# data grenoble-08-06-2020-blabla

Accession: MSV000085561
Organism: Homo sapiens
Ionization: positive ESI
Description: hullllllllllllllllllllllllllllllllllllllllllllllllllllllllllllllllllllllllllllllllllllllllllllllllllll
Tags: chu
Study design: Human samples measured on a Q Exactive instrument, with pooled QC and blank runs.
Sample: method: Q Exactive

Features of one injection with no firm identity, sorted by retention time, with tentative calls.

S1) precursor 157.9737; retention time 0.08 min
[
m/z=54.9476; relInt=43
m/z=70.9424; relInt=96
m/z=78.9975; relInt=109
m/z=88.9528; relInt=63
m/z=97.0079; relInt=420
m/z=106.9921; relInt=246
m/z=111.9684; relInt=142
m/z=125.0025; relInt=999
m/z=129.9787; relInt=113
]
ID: Losses from the precursor: CO to 129.9787, CH2O2 to 111.9684.

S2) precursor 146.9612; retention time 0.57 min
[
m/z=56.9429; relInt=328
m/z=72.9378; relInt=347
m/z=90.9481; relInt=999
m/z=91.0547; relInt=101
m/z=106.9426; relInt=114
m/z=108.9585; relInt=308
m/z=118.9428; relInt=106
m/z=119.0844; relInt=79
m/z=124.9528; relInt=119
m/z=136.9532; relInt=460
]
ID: Likely inorganic or metal-containing ion.

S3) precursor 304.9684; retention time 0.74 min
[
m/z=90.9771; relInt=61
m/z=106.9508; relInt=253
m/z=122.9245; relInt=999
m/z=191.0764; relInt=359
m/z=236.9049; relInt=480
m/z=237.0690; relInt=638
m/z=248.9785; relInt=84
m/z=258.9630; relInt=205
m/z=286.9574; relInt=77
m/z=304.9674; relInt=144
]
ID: Likely inorganic or metal-containing ion.

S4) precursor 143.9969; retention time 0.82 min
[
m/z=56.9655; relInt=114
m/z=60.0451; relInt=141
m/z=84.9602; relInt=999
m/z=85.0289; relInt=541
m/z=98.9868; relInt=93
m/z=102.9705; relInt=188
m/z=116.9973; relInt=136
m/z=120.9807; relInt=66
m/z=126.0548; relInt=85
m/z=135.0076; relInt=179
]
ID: Reads as calcium adduct ion (CaC4H5N2Na+). This scan alone may not settle the call.

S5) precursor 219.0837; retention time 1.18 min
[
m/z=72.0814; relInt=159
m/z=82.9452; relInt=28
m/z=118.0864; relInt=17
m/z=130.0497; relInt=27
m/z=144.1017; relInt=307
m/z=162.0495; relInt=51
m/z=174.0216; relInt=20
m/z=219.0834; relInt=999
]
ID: Not annotated.

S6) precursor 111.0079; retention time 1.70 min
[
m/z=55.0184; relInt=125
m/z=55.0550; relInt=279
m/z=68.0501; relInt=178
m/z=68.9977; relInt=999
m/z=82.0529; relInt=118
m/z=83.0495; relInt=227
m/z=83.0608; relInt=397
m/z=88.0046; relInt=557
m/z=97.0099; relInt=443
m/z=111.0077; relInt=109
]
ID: Losses from the precursor: C2H2O to 68.9977. The ion is C5H3O3+. May be an in-source fragment.

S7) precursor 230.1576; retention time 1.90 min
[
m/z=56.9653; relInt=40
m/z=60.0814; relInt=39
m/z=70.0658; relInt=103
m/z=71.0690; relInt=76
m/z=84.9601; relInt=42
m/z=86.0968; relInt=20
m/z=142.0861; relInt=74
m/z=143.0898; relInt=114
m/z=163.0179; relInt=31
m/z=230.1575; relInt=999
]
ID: The ion is C11H21N2O3+. What was isolated is the M+1 isotope of that ion.

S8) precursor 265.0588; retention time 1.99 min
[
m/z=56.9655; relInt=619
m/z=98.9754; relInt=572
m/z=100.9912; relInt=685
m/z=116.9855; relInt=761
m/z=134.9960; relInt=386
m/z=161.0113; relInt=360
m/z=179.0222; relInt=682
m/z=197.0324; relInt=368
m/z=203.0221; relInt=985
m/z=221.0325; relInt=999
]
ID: Reads as calcium adduct ion (CaC9H16NO4Na+).

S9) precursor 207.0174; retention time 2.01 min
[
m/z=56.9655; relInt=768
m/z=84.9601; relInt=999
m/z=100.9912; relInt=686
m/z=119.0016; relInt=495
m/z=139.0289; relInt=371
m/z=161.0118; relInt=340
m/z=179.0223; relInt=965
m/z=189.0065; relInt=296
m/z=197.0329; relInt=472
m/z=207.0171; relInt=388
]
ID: Reads as calcium adduct ion (CaC5H11O6+).

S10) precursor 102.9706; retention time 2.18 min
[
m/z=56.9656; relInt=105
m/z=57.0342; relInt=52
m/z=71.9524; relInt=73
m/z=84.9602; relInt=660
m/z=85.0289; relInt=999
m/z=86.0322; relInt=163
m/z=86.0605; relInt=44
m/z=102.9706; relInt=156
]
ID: Losses from the precursor: H2O to 84.9602, CH2O2 to 56.9656.

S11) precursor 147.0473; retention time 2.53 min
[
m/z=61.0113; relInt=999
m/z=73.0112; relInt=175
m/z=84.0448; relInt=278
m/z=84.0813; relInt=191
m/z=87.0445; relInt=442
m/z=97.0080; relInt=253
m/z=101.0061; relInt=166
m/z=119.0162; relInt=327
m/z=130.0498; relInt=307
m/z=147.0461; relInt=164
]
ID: Losses from the precursor: C2H4 to 119.0162, C2H6O to 101.0061.

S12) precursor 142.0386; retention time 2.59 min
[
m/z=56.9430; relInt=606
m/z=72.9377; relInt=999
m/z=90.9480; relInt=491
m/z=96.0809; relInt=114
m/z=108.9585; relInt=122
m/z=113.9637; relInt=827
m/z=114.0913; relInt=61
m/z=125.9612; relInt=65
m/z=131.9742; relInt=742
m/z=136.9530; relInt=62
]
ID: Likely inorganic or metal-containing ion.

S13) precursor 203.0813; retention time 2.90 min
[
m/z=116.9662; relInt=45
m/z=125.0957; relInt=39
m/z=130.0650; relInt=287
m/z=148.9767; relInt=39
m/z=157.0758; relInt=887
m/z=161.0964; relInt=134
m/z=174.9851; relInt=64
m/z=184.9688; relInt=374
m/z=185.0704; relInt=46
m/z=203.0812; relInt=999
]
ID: Losses from the precursor: CH2O2 to 157.0758. The ion is C11H11N2O2+. This scan alone may not settle the call.
Ranked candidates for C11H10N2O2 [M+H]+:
Imino-tryptophan, N=C(Cc1c[nH]c2ccccc12)C(=O)O 10%
not listed 90%

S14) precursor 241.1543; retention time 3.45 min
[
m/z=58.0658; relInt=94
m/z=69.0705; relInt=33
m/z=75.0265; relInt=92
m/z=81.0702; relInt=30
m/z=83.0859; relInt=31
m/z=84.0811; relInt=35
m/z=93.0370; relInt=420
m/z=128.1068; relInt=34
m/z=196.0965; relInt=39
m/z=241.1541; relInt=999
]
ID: Ion formula probably C12H21N2O3+. Another ion of the same compound would help confirm this.

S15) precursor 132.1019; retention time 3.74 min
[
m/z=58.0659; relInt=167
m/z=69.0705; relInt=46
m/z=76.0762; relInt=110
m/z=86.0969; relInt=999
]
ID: Losses from the precursor: CH2O2 to 86.0969. Assigned ions: 86.0969 C5H12N+, 76.0762 C3H10NO+, 58.0659 C3H8N+. Tentatively Isoleucine, CCC(C)C(N)C(=O)O or a related isomer (C6H13NO2, [M+H]+). Class: Carboxylic acids and derivatives.
Ranked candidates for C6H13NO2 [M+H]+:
Isoleucine, CCC(C)C(N)C(=O)O 51%
Leucine, CC(C)CC(N)C(=O)O 9%
Norleucine, CCCCC(N)C(=O)O 3%
not listed 37%
